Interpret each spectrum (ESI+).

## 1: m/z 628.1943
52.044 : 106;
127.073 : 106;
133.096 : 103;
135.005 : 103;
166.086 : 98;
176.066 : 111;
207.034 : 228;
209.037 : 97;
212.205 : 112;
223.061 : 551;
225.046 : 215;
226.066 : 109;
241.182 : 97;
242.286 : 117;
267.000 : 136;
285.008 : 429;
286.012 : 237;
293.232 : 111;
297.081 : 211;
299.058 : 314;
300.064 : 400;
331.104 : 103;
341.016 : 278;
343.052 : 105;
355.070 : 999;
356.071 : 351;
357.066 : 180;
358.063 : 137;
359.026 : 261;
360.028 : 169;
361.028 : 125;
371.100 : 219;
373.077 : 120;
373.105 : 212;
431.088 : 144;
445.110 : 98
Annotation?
Low-mass fragments fit 133.096 C5H13N2O2+. No confident formula. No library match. Elutes at 9.5 min.

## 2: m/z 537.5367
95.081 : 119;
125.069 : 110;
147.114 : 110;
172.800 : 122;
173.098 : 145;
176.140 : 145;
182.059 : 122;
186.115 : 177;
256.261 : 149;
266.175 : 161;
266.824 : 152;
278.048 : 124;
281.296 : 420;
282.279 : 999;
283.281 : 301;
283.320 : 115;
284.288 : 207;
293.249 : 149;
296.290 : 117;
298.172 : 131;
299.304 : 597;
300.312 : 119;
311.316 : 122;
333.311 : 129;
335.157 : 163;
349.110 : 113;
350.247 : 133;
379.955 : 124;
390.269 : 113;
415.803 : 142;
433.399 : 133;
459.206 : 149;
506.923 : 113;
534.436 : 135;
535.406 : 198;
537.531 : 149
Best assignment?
Ion formula probably C34H69N2O2+. This spectrum alone may not be enough to confirm it. Elutes at 10.1 min.

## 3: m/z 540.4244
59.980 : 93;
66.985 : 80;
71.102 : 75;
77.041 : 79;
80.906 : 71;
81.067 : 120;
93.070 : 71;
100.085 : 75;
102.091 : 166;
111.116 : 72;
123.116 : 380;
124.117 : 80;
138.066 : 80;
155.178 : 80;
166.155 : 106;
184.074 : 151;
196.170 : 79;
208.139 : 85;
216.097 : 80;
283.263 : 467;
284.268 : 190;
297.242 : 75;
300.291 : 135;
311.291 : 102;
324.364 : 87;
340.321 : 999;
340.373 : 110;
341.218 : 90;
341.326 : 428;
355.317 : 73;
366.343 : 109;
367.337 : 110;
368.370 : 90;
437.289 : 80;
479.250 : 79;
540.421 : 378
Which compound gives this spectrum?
Fragments: 340.321 C21H42NO2+, 283.263 C18H35O2+, 123.116 C9H15+, 102.091 C5H12NO+. Ion formula probably C31H58NO6+. Confidence 0.59. Elutes at 7.7 min.

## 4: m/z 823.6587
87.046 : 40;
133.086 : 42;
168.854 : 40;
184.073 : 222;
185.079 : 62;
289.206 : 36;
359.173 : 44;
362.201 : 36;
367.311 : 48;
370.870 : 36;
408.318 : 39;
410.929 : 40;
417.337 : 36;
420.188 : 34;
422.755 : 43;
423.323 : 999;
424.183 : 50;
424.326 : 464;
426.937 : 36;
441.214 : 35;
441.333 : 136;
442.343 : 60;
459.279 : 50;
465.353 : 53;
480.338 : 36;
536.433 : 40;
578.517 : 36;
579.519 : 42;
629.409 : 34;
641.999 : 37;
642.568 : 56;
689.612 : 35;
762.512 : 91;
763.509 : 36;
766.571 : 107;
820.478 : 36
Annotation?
Ion formula probably C54H88NaO4+. Confidence 0.80. Elutes at 9.6 min.

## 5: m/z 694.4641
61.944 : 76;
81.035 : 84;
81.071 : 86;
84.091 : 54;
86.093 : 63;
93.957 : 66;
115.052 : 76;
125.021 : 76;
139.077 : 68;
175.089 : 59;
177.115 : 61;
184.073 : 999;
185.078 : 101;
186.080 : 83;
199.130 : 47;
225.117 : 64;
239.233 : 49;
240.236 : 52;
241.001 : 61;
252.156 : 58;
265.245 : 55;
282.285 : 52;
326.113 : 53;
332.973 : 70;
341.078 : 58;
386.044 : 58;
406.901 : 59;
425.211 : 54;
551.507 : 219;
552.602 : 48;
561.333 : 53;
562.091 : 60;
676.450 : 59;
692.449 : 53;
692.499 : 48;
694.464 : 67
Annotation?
Fragments: 676.450 C35H67NO9P+, 184.073 C5H15NO4P+, 81.071 C6H9+. Ion formula probably C35H69NO10P+. Confidence 0.78. Elutes at 8.1 min.
Chance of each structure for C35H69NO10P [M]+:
  CCCCCCCCCCCC(=O)OC1C(COP(=O)(O)OCC[N+](C)(C)C)OC(OC)C1OC(=O)CCCCCCCCCCC: 15%
  other: 85%

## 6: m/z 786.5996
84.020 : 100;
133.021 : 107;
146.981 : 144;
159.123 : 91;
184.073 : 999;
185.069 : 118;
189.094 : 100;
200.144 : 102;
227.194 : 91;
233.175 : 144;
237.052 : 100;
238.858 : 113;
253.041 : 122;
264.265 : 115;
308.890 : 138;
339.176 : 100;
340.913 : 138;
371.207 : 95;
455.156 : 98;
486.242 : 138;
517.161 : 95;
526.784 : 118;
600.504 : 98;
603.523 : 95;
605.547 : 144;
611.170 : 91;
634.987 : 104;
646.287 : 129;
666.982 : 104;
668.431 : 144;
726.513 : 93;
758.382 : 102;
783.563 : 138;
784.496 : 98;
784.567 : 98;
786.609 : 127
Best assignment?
Ion formula probably C44H85NO8P+. Elutes at 7.1 min.

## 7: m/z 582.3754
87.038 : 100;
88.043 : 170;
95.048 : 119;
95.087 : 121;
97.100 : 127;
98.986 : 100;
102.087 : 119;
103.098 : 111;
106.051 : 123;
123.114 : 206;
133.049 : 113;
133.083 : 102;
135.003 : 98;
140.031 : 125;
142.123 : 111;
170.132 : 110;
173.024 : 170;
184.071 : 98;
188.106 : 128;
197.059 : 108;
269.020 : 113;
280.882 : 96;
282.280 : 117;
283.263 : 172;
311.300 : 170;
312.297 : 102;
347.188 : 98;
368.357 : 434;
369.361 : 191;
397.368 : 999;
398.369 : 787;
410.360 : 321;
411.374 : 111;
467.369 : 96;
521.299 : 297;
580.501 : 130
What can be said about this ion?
Peaks explained: 410.360 C25H48NO3+, 397.368 C25H49O3+, 283.263 C18H35O2+. A weak lead: LPS 22:0, C28H56NO9P, [M+H]+. Confidence 0.58. Elutes at 8.8 min.

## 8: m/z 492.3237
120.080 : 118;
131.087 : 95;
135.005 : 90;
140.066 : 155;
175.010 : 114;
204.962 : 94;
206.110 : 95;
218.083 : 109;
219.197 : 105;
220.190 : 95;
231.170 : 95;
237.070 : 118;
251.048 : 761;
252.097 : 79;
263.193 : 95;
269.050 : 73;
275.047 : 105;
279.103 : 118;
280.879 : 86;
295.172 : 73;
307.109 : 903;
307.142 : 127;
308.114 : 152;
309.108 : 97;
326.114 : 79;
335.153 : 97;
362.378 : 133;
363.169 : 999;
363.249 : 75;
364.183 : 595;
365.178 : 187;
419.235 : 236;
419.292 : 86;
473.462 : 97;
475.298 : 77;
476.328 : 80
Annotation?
Ion formula probably C28H47NO4P+. Another ion of the same compound would help confirm this. Confidence 0.66. Elutes at 8.3 min.

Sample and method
Source given for the study: Homo sapiens
Instrument: maXis
Preparation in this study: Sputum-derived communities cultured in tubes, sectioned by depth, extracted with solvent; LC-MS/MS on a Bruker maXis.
Sample metadata: material: sputum culture section; treatment: untreated
Data set: 3D WinCF Tubes
